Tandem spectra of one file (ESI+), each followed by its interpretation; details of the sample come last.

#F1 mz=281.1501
224.116 | 7 / 223.108 | 10 = C11H15N2O3+ loss of C3H6O / 207.113 | 3 / 196.116 | 21 / 195.113 | 13 = C10H15N2O2+ loss of C4H6O2 / 179.118 | 52 = C10H15N2O+ / 178.106 | 20 / 177.102 | 19 = C10H13N2O+ / 164.107 | 3 / 162.091 | 7 = C10H12NO+ / 150.111 | 29 / 150.091 | 4 = C9H12NO+ / 149.107 | 21 = C9H13N2+ / 142.050 | 5 = C6H8NO3+ / 137.107 | 7 = C8H13N2+ / 135.092 | 32 = C8H11N2+ / 134.096 | 8 = C9H12N+ / 124.095 | 4 / 123.091 | 25 = C7H11N2+ / 114.055 | 19 = C5H8NO2+ / 111.091 | 5 = C6H11N2+ / 110.060 | 3 / 98.060 | 7 = C5H8NO+ / 97.088 | 26 / 96.080 | 28 = C6H10N+ / 95.073 | 7 / 94.065 | 61 = C6H8N+ / 88.047 | 40 / 87.044 | 100 = C4H7O2+ / 85.028 | 3 / 84.080 | 4 / 84.044 | 18 = C4H6NO+ / 80.049 | 3 / 72.080 | 3 / 70.065 | 3 / 68.049 | 4 = C4H6N+
ID: [M+H]+ of C14H20N2O4; probably Val-Tyr, CC(C)C(N)C(=O)NC(Cc1ccc(O)cc1)C(=O)O or a near isomer. Likely class: Carboxylic acids and derivatives. This scan alone may not settle the call. Estimated probability 0.73. RT 109 s.
Possible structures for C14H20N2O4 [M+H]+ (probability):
  Val-Tyr, CC(C)C(N)C(=O)NC(Cc1ccc(O)cc1)C(=O)O: 0.46
  CCCC(N)C(=O)NC(Cc1ccc(O)cc1)C(=O)O: 0.03
  something else: 0.51

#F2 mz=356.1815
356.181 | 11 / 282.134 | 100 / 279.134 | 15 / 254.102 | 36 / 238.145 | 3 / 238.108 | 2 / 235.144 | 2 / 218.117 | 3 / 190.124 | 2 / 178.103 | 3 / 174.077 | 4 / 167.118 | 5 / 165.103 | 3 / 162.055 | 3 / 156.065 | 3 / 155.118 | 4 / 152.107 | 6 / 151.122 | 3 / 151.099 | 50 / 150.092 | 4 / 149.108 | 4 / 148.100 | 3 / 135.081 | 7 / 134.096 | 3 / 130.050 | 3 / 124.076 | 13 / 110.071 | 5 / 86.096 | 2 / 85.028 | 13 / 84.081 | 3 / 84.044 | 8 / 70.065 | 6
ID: Low-mass fragments fit 167.118 C9H15N2O+, 152.107 C9H14NO+, 135.081 C9H11O+, 124.076 C7H10NO+, 110.071 C5H8N3+, 85.028 C4H5O2+, 84.044 C4H6NO+, 70.065 C4H8N+. Candidate ion formulas, none certain: C16H26N3O6+ (score 0.46, explains 91%). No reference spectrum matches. RT 109 s.

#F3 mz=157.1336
157.134 | 34 = precursor / 115.964 | 5 / 115.123 | 6 = C6H15N2+ loss of C2H2O / 98.096 | 34 = C6H12N+ loss of C2H5NO / 92.948 | 5 / 87.055 | 44 = C3H7N2O+ loss of C5H10 / 84.081 | 22 = C5H10N+ loss of C3H7NO / 83.085 | 14 = C6H11+ loss of C2H6N2O / 81.070 | 3 / 75.055 | 53 = C2H7N2O+ loss of C6H10 / 74.937 | 12 / 72.937 | 3 / 70.065 | 8 = C4H8N+ loss of C4H9NO / 69.044 | 3 / 60.044 | 3 / 57.045 | 2 / 56.049 | 13 = C3H6N+ / 55.054 | 100 = C4H7+ / 53.939 | 3 / 53.038 | 2
ID: C8H17N2O+; most likely C8H16N2O as [M+H]+. No structure assigned. Estimated probability 0.82. RT 134 s.

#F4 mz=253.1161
253.116 | 43 = precursor / 211.106 | 7 = C8H16N2NaO3+ loss of C2H2O / 166.084 | 27 = C7H13NNaO2+ loss of C3H5NO2 / 165.100 | 100 = C7H14N2NaO+ loss of C3H4O3
ID: [M+Na]+ of C10H18N2O4, probably N,N'-Diacetyl-lysine, CC(=O)NCCCCC(NC(C)=O)C(=O)O. Likely class: Carboxylic acids and derivatives. Estimated probability 0.80. RT 103 s.
Possible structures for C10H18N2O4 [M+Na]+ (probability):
  N,N'-Diacetyl-lysine, CC(=O)NCCCCC(NC(C)=O)C(=O)O: 0.80
  something else: 0.20

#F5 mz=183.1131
183.114 | 19 = precursor / 165.103 | 3 / 141.103 | 36 / 139.087 | 3 / 125.084 | 10 / 124.076 | 9 = C7H10NO+ loss of C2H5NO / 123.092 | 3 / 113.964 | 11 / 111.056 | 5 = C5H7N2O+ loss of C4H8O / 110.061 | 30 = C6H8NO+ loss of C3H7NO / 99.092 | 12 = C5H11N2+ loss of C4H4O2 / 98.084 | 3 / 97.065 | 12 = C6H9O+ loss of C3H6N2O / 90.948 | 2 / 83.073 | 7 / 82.065 | 100 = C5H8N+ / 80.050 | 15 = C5H6N+ / 79.054 | 4 = C6H7+ / 72.937 | 6 / 70.065 | 7 = C4H8N+ / 69.070 | 3 / 67.055 | 2 / 67.042 | 5 / 65.039 | 3 / 60.045 | 33 = C2H6NO+ / 56.942 | 3 / 55.054 | 11 = C4H7+ / 53.039 | 2
ID: C9H15N2O2+; most likely C9H14N2O2 as [M+H]+. No structure assigned. Estimated probability 0.85. RT 128 s.

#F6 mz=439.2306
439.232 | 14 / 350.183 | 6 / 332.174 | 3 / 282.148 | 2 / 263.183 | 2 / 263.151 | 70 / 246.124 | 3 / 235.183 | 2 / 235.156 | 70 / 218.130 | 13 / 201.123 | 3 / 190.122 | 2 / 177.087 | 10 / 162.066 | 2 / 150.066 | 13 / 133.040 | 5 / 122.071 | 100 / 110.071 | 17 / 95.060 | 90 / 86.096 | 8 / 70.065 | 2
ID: Low-mass fragments fit 122.071 C6H8N3+, 110.071 C5H8N3+, 95.060 C5H7N2+, 86.096 C5H12N+. Possible markers: 110.071 (histidine immonium). Candidate ion formulas, none certain: C19H31N6O6+ (score 0.13, explains 98%). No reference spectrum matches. RT 103 s.

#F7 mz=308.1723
308.172 | 19 = precursor / 262.118 | 3 / 237.085 | 7 / 216.114 | 3 / 195.113 | 100 = C10H15N2O2+ / 178.098 | 5 = C9H12N3O+ / 167.118 | 24 = C9H15N2O+ / 166.098 | 4 = C8H12N3O+ / 140.031 | 2 / 125.071 | 18 = C6H9N2O+ / 120.081 | 4 = C8H10N+ / 110.071 | 2 / 98.060 | 10 = C5H8NO+ / 84.044 | 2 / 70.065 | 14 = C4H8N+
ID: C14H22N5O3+; most likely C14H21N5O3 as [M+H]+. No structure assigned. Estimated probability 0.78. RT 105 s.

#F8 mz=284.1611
284.161 | 22 = precursor / 242.150 | 9 = C11H20N3O3+ loss of C2H2O / 238.070 | 3 / 224.140 | 5 = C11H18N3O2+ loss of C2H4O2 / 210.113 | 100 = C11H16NO3+ loss of C2H6N2O / 207.113 | 11 = C11H15N2O2+ loss of C2H7NO2 / 186.088 | 10 = C7H12N3O3+ loss of C6H10O / 182.081 | 81 = C9H12NO3+ / 166.123 | 9 = C10H16NO+ / 166.087 | 3 / 164.107 | 7 = C10H14NO+ / 164.071 | 5 = C9H10NO2+ / 155.118 | 4 = C8H15N2O+ / 144.077 | 6 = C5H10N3O2+ / 138.091 | 4 / 137.107 | 13 = C8H13N2+ / 135.081 | 3 / 130.065 | 5 = C9H8N+ / 130.049 | 4 / 122.059 | 3 / 121.077 | 3 / 113.107 | 57 = C6H13N2+ / 110.071 | 4 = C5H8N3+ / 108.081 | 5 = C7H10N+ / 108.044 | 4 = C6H6NO+ / 102.055 | 7 = C4H8NO2+ / 99.080 | 40 = C6H11O+ / 98.071 | 3 / 96.081 | 10 = C6H10N+ / 85.028 | 13 = C4H5O2+ / 84.081 | 5 = C5H10N+ / 84.044 | 17 = C4H6NO+ / 81.045 | 3 / 80.050 | 3 / 70.065 | 6 = C4H8N+ / 56.049 | 4
ID: Tentative composition C13H22N3O4+. Another ion of the same compound would help confirm this. Estimated probability 0.79. RT 105 s.

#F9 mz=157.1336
157.134 | 20 = precursor / 115.964 | 5 / 115.123 | 4 = C6H15N2+ loss of C2H2O / 98.096 | 20 = C6H12N+ loss of C2H5NO / 92.948 | 5 / 87.055 | 38 = C3H7N2O+ loss of C5H10 / 84.081 | 9 = C5H10N+ loss of C3H7NO / 83.085 | 14 = C6H11+ loss of C2H6N2O / 81.070 | 3 / 75.055 | 44 = C2H7N2O+ loss of C6H10 / 74.937 | 13 / 72.937 | 5 / 70.065 | 9 = C4H8N+ loss of C4H9NO / 69.044 | 3 / 60.044 | 3 / 57.045 | 2 / 56.049 | 10 = C3H6N+ / 55.054 | 100 = C4H7+ / 53.939 | 3 / 53.038 | 3
ID: C8H17N2O+; most likely C8H16N2O as [M+H]+. No structure assigned. Estimated probability 0.82. RT 119 s.

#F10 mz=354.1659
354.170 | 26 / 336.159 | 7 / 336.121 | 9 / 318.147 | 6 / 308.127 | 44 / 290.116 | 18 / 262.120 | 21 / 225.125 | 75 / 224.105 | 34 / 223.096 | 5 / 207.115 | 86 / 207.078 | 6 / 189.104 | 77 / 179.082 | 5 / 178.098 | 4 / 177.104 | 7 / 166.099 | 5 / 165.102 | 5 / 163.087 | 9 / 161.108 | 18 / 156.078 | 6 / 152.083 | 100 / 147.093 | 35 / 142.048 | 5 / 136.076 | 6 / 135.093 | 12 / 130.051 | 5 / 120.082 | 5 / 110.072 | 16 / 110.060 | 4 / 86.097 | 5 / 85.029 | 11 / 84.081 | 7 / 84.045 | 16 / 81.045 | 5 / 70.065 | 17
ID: Composition C16H24N3O6+; not identified further. This scan alone may not settle the call. RT 123 s.

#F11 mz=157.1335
157.134 | 24 = precursor / 115.964 | 3 / 115.123 | 5 = C6H15N2+ loss of C2H2O / 98.096 | 22 = C6H12N+ loss of C2H5NO / 92.948 | 4 / 87.055 | 38 = C3H7N2O+ loss of C5H10 / 84.081 | 11 = C5H10N+ loss of C3H7NO / 83.085 | 13 = C6H11+ loss of C2H6N2O / 81.070 | 3 / 75.055 | 44 = C2H7N2O+ loss of C6H10 / 74.937 | 9 / 72.937 | 3 / 70.065 | 9 = C4H8N+ loss of C4H9NO / 69.044 | 3 / 60.044 | 3 / 57.045 | 2 / 56.049 | 10 = C3H6N+ / 55.054 | 100 = C4H7+ / 53.939 | 2 / 53.038 | 3
ID: C8H17N2O+; most likely C8H16N2O as [M+H]+. No structure assigned. Estimated probability 0.81. RT 122 s.

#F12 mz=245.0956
181.097 | 100 = C9H13N2O2+ loss of CH4OS / 155.118 | 2 / 154.073 | 3 / 153.102 | 5 = C8H13N2O+ loss of C2H4O2S / 135.080 | 3 / 125.071 | 28 = C6H9N2O+ / 120.081 | 13 = C8H10N+ / 98.060 | 5 = C5H8NO+ / 84.044 | 4 / 70.065 | 35 = C4H8N+
ID: [M+H]+ of C10H16N2O3S; a weak lead is Cyclo(L-Pro-OMet), C[S+]([O-])CCC1NC(=O)C2CCCN2C1=O or something close to it. Likely class: Carboxylic acids and derivatives. Estimated probability 0.56. RT 101 s.
Possible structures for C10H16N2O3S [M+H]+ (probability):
  Cyclo(L-Pro-OMet), C[S+]([O-])CCC1NC(=O)C2CCCN2C1=O: 0.56
  something else: 0.44

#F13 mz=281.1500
281.151 | 15 = precursor / 195.113 | 25 = C10H15N2O2+ loss of C4H6O2 / 177.102 | 28 = C10H13N2O+ / 152.054 | 5 / 151.123 | 3 / 149.107 | 41 = C9H13N2+ / 135.027 | 9 / 134.096 | 43 = C9H12N+ / 130.050 | 2 / 123.092 | 7 = C7H11N2+ / 123.079 | 4 / 122.071 | 4 / 120.081 | 5 = C8H10N+ / 106.048 | 7 / 87.044 | 100 = C4H7O2+ / 85.028 | 2 / 84.044 | 12 = C4H6NO+ / 81.044 | 3 / 56.049 | 13 = C3H6N+
ID: [M+H]+ of C14H20N2O4; a weak lead is Val-Tyr, CC(C)C(N)C(=O)NC(Cc1ccc(O)cc1)C(=O)O or something close to it. This scan alone may not settle the call. Estimated probability 0.67. RT 106 s.
Possible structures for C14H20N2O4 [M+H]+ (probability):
  Val-Tyr, CC(C)C(N)C(=O)NC(Cc1ccc(O)cc1)C(=O)O: 0.41
  something else: 0.59

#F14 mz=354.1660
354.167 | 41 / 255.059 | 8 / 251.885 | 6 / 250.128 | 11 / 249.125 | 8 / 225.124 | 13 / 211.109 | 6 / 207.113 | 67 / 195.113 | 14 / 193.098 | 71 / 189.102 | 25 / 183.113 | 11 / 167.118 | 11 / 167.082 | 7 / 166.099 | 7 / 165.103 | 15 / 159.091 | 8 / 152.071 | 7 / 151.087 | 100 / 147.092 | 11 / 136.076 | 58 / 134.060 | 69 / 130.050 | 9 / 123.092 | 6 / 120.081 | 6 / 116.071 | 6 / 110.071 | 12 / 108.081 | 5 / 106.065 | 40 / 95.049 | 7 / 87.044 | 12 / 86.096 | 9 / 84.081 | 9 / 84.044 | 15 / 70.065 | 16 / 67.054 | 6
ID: Neutral losses: C5H7NO3 to 225.124, C8H13NO5 to 151.087. Candidate ion formulas, none certain: C16H24N3O6+ (score 0.67, explains 100%). Assuming C16H24N3O6+: main product ions: 250.128 C10H20NO6+, 225.124 C11H17N2O3+, 207.113 C11H15N2O2+, 195.113 C10H15N2O2+, 193.098 C10H13N2O2+, 189.102 C11H13N2O+, 183.113 C9H15N2O2+, 167.118 C9H15N2O+, 167.082 C8H11N2O2+, 165.103 C9H13N2O+, 159.091 C10H11N2+, 152.071 C8H10NO2+, 151.087 C8H11N2O+, 147.092 C9H11N2+, 136.076 C8H10NO+, 134.060 C8H8NO+, 130.050 C5H8NO3+, 123.092 C7H11N2+, 120.081 C8H10N+, 116.071 C5H10NO2+, 110.071 C5H8N3+, 108.081 C7H10N+, 106.065 C7H8N+, 95.049 C6H7O+, 87.044 C4H7O2+, 86.096 C5H12N+, 84.081 C5H10N+, 84.044 C4H6NO+, 70.065 C4H8N+, 67.054 C5H7+. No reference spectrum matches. RT 133 s.

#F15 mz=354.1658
354.166 | 24 = precursor / 343.244 | 6 / 336.157 | 15 / 294.181 | 6 / 280.120 | 6 / 239.101 | 8 / 225.124 | 76 = C11H17N2O3+ / 209.129 | 7 = C11H17N2O2+ / 207.113 | 100 = C11H15N2O2+ / 189.103 | 80 = C11H13N2O+ / 183.114 | 12 / 177.103 | 11 = C10H13N2O+ / 171.092 | 7 = C11H11N2+ / 166.098 | 15 = C8H12N3O+ / 163.086 | 8 = C9H11N2O+ / 161.108 | 12 = C10H13N2+ / 159.091 | 8 = C10H11N2+ / 156.077 | 8 = C6H10N3O2+ / 152.084 | 6 / 147.092 | 35 = C9H11N2+ / 136.076 | 11 = C8H10NO+ / 135.092 | 18 = C8H11N2+ / 130.050 | 9 = C5H8NO3+ / 127.086 | 6 = C6H11N2O+ / 120.081 | 7 = C8H10N+ / 112.076 | 9 = C6H10NO+ / 110.071 | 17 = C5H8N3+ / 107.060 | 7 = C6H7N2+ / 97.076 | 12 = C5H9N2+ / 95.060 | 6 = C5H7N2+ / 86.096 | 9 = C5H12N+ / 84.081 | 17 = C5H10N+ / 84.044 | 20 = C4H6NO+ / 70.065 | 27 = C4H8N+
ID: Tentative composition C16H24N3O6+. Another ion of the same compound would help confirm this. Estimated probability 0.67. RT 127 s.

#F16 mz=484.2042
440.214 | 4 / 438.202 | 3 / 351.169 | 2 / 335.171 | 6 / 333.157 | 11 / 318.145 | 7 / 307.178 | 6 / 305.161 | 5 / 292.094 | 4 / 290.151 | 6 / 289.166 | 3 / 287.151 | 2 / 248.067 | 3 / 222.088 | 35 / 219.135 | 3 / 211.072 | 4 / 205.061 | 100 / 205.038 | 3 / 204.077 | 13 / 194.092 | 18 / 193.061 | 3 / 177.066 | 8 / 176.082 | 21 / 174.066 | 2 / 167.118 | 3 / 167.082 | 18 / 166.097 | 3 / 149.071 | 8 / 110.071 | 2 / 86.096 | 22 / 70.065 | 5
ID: Low-mass fragments fit 167.082 C8H11N2O2+, 86.096 C5H12N+, 70.065 C4H8N+. Possible markers: 86.096 (leucine or isoleucine immonium). Candidate ion formulas, none certain: C20H30N5O9+ (score 0.11, explains 95%). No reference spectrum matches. RT 122 s.

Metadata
Species: Amycolatopsis japonicum
MS platform: Orbitrap ID-X
Preparation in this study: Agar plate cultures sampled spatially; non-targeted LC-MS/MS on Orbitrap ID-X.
Setting: agar plate
Title: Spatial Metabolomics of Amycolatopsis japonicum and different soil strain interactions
